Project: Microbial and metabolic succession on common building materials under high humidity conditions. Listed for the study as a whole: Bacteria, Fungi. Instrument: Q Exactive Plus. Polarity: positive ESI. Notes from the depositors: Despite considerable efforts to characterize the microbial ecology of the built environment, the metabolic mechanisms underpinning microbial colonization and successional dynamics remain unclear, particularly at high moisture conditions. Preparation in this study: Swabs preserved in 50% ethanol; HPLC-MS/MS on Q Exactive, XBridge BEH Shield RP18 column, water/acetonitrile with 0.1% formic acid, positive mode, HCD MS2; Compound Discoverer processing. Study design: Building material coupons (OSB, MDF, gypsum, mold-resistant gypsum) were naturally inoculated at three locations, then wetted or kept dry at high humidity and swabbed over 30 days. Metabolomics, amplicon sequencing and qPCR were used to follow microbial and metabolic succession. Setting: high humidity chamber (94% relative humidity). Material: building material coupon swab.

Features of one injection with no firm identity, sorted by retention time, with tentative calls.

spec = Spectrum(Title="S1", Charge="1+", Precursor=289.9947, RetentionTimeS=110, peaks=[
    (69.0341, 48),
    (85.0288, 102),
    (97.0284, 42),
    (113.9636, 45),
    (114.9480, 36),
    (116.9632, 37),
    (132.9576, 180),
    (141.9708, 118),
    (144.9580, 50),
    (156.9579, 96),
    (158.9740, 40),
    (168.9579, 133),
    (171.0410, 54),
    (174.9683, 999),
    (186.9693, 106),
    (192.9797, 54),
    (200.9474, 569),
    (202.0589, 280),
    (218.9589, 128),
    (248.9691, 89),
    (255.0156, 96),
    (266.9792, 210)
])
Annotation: Reads as inorganic or metal-containing ion. Estimated probability 0.80.

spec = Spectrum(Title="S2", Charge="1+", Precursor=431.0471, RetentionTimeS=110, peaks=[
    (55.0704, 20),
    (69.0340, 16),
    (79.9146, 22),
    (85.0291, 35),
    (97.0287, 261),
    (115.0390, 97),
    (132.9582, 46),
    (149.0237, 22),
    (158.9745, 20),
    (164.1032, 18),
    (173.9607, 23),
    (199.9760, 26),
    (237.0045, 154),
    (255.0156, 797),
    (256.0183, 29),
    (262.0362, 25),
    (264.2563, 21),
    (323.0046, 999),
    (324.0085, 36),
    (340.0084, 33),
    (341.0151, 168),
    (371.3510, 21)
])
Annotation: Candidate ion formulas, none certain: C18H15N4O5S2+ (90% of fragment height). Precursor loses C6H8O6 to 255.0156. Small ions: 115.0390 C5H7O3+, 97.0287 C5H5O2+.

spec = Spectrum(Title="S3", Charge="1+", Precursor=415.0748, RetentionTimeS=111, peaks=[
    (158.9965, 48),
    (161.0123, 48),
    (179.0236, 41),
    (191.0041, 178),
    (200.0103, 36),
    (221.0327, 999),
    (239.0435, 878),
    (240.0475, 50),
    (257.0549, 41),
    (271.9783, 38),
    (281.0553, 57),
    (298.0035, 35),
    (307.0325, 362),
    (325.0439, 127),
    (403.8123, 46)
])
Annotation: Candidate ion formulas, none certain: C15H21NaO10P+ (93% of fragment height). Precursor loses C6H8O6 to 239.0435.

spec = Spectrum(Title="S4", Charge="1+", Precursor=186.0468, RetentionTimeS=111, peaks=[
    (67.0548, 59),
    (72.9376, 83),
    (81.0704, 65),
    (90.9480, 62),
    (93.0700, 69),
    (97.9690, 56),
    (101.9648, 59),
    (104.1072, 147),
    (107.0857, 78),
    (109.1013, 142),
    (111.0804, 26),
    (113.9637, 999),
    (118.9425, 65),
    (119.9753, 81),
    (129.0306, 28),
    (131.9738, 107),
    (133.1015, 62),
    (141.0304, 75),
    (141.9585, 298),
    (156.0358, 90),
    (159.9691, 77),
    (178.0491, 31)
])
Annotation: Unknown.

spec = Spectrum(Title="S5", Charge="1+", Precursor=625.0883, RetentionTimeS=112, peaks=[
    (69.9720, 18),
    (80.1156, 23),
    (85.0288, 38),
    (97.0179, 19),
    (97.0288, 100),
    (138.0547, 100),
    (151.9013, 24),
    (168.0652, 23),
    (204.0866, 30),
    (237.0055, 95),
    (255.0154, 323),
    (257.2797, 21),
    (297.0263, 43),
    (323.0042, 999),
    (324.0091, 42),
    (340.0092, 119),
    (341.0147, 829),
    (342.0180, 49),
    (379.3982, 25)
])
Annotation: Small ions: 138.0547 C7H8NO2+, 97.0288 C5H5O2+.

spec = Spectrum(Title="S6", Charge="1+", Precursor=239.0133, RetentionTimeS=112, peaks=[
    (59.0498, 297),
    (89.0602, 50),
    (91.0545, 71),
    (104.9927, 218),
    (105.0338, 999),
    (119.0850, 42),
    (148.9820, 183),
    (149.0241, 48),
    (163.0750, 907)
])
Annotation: Small ions: 91.0545 C7H7+.

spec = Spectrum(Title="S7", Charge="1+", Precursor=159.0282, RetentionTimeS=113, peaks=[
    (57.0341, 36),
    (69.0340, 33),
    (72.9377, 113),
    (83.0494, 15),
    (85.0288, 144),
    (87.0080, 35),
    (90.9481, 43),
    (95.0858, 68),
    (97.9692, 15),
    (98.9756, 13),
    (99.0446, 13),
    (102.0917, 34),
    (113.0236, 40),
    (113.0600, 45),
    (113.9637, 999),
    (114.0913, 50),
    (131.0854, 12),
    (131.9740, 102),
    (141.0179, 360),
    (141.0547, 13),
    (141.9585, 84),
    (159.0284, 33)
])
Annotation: Ion C6H7O5+, likely [M+H]+ of C6H6O5; structure open. Much of the strong signal is not assigned to this ion.

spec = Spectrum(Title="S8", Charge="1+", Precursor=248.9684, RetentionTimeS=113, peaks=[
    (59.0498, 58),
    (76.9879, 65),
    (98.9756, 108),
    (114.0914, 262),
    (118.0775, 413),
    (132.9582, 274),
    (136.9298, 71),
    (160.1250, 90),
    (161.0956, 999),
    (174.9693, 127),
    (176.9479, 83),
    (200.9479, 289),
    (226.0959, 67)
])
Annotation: Precursor loses C2H2O3 to 174.9693.

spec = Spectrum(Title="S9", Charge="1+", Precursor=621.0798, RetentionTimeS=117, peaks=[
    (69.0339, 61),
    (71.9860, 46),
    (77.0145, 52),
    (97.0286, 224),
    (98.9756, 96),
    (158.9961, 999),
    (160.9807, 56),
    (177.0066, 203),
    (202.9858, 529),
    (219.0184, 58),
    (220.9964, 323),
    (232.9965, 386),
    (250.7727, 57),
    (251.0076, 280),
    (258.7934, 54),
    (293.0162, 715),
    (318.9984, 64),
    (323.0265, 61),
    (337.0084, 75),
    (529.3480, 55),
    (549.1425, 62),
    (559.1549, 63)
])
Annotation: Small ions: 97.0286 C5H5O2+, 69.0339 C4H5O+.

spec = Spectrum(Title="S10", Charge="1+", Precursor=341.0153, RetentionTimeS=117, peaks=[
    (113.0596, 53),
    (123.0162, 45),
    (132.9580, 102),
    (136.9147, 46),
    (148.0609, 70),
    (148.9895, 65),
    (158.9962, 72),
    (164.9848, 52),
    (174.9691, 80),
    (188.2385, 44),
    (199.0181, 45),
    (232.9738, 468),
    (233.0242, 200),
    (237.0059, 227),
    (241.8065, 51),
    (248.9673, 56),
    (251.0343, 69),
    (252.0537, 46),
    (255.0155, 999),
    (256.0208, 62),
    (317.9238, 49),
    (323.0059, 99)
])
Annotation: Candidate ion formulas, none certain: C12H10N2O8P+ (74% of fragment height). The first would be C12H9N2O8P as [M+H]+. If C12H10N2O8P+: assigned ions: 323.0059 C12H8N2O7P+, 255.0155 C9H8N2O5P+, 237.0059 C9H6N2O4P+, 158.9962 C4H4N2O3P+. Precursor loses C3H2O3 to 255.0155.

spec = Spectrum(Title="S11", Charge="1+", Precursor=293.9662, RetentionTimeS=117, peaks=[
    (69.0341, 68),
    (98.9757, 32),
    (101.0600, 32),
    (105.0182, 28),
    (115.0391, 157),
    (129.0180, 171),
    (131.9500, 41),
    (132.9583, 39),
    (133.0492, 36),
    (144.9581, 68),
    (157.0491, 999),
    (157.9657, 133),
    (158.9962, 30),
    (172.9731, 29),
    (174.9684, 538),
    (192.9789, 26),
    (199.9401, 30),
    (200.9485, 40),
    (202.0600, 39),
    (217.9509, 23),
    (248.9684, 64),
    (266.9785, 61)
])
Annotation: Small ions: 69.0341 C4H5O+.

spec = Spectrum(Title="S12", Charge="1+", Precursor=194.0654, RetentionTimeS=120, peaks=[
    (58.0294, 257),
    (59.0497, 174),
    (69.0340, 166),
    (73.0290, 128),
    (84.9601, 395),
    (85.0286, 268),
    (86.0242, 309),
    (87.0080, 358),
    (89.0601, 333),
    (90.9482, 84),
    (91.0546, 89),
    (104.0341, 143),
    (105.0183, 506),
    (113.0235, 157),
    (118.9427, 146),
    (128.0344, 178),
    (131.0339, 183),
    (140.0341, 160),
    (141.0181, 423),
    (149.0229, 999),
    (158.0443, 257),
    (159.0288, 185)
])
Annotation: Composition C6H12NO6+; not identified further. Estimated probability 0.98.
Ranked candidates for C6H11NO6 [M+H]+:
- NC1(C(=O)O)OC(CO)C(O)C1O: 24%
- 2,3,4-trihydroxy-5-(hydroxymethyl)oxolane-2-carboxamide, NC(=O)C1(O)OC(CO)C(O)C1O: 11%
- none of these: 65%
Peaks:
- 159.0288 C6H7O5+ (H2O + NH3 lost)
- 158.0443 C6H8NO4+ (2 H2O lost)
- 141.0181 C6H5O4+ (2 H2O + NH3 lost)
- 140.0341 C6H6NO3+ (3 H2O lost)
- 131.0339 C5H7O4+ (CH5NO2 lost)
- 128.0344 C5H6NO3+ (CH6O3 lost)
- 113.0235 C5H5O3+ (CH7NO3 lost)
- 105.0183 C3H5O4+ (C3H7NO2 lost)
- 104.0341 C3H6NO3+ (C3H6O3 lost)
- 89.0601 C4H9O2+
- 87.0080 C3H3O3+
- 86.0242 C3H4NO2+
- 85.0286 C4H5O2+
- 73.0290 C3H5O2+
- 69.0340 C4H5O+
- 59.0497 C3H7O+
- 58.0294 C2H4NO+

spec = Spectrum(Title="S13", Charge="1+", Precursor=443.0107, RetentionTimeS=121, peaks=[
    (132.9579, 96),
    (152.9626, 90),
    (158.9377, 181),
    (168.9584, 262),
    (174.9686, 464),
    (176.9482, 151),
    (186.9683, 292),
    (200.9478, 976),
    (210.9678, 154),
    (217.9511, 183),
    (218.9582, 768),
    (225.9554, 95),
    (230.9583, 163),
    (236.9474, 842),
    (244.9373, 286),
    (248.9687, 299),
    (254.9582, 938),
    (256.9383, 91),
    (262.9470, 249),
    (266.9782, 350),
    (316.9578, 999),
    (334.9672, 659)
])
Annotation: Reads as inorganic or metal-containing ion. Estimated probability 0.80.

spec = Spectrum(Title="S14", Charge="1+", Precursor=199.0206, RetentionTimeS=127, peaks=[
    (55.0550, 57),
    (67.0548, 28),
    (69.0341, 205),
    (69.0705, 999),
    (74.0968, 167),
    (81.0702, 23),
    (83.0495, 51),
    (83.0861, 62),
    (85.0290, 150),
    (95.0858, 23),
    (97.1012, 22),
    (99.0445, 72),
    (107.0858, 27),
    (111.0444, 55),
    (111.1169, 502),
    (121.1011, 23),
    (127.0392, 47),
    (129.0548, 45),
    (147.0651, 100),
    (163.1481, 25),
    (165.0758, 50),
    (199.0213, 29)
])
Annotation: Composition C6H8NaO6+; not identified further. This ion alone may not settle the call. Much of the strong signal is not assigned to this ion.

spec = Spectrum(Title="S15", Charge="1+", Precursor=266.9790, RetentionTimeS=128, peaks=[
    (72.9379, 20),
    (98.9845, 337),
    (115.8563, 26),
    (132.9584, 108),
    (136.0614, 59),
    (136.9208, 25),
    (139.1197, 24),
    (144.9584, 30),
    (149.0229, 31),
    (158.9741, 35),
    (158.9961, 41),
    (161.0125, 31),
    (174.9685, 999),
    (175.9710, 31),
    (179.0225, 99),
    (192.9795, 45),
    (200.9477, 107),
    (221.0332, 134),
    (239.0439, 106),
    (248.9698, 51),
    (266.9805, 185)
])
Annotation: Reads as inorganic or metal-containing ion. Estimated probability 0.80.

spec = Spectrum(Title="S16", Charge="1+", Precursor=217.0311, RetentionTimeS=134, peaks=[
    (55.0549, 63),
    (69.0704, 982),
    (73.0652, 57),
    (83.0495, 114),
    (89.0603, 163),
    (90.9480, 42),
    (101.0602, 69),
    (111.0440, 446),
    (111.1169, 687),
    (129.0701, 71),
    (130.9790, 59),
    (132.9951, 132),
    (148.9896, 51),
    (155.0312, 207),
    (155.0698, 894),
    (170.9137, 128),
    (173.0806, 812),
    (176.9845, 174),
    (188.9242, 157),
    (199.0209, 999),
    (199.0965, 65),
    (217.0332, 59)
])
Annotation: Ion C6H10NaO7+, likely [M+Na]+ of C6H10O7; structure open.

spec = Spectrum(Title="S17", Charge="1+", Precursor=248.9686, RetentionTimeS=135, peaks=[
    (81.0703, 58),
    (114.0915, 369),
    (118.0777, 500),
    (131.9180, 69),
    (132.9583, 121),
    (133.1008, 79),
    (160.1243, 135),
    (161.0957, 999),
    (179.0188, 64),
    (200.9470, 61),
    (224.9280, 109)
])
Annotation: Unknown.

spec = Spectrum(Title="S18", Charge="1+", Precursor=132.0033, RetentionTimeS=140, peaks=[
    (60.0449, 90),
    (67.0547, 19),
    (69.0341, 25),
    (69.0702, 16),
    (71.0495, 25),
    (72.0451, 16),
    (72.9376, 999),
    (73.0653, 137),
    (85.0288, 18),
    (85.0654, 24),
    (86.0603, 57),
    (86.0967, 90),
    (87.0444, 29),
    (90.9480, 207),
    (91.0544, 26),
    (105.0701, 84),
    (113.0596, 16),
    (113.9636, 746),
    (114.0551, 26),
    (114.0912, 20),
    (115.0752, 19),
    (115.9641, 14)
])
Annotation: Unknown.

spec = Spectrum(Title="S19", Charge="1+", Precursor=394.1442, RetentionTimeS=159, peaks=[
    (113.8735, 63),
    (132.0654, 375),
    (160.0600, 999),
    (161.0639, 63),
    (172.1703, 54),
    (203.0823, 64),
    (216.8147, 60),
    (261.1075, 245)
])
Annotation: Likely Pentetic acid, O=C(O)CN(CCN(CC(=O)O)CC(=O)O)CCN(CC(=O)O)CC(=O)O (C14H23N3O10, [M+H]+). Class: Carboxylic acids and derivatives. Estimated probability 0.74.
Ranked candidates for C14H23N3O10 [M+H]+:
- Pentetic acid, O=C(O)CN(CCN(CC(=O)O)CC(=O)O)CCN(CC(=O)O)CC(=O)O: 74%
- CC(N(CC(=O)O)CC(=O)O)N(CC(=O)O)C(C)N(CC(=O)O)CC(=O)O: 4%
- none of these: 22%
Peaks:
- 261.1075 C10H17N2O6+ (*CCN(CCN(CC(=O)O)CC(=O)O)CC(=O)O)
- 203.0823 C11H11N2O2+
- 172.1703 C10H22NO+
- 160.0600 C6H10NO4+ (*CCN(CC(=O)O)CC(=O)O)
- 132.0654 C5H10NO3+

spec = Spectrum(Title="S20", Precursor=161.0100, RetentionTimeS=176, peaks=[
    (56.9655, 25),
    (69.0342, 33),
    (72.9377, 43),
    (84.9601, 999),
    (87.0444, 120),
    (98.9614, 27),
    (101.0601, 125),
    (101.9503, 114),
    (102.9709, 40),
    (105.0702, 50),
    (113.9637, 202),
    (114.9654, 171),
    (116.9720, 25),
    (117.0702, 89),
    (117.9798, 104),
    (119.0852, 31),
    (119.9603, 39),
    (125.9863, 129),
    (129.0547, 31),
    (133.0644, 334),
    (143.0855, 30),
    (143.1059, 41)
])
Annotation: Reads as inorganic or metal-containing ion. Estimated probability 0.80.

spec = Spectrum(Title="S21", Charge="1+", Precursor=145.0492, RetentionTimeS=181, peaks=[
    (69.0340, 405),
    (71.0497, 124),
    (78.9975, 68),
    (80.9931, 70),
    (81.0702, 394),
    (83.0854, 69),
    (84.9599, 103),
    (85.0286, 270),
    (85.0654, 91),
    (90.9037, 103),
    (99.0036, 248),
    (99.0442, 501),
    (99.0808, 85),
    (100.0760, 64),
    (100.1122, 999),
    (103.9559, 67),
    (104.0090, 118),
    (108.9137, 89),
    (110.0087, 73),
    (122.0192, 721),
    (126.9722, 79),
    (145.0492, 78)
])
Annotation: Composition C6H9O4+; not identified further. Much of the strong signal is not assigned to this ion.

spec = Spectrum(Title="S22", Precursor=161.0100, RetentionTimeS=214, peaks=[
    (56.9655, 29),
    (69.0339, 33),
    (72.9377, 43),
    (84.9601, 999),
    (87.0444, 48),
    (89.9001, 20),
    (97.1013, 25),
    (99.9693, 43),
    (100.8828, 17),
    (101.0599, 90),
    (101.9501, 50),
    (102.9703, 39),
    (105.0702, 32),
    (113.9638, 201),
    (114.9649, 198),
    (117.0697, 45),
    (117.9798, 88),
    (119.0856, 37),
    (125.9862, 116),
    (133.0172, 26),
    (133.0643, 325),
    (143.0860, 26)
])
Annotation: Reads as inorganic or metal-containing ion. Estimated probability 0.80.
